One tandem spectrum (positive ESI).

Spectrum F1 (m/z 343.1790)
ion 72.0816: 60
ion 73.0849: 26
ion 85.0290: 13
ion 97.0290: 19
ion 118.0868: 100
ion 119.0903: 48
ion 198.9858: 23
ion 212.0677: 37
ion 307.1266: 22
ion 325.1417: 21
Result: Small ions: 118.0868 C5H12NO2+, 97.0290 C5H5O2+, 85.0290 C4H5O2+, 72.0816 C4H10N+. Observed at 110 s.

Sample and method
Source given for the study: cereal vinegar sediment (food)
MS platform: Q Exactive HF-X
Material: cereal vinegar sediment
Extract: 80% methanol
Method: positive mode, HSS T3, Q Exactive HF-X
Dataset: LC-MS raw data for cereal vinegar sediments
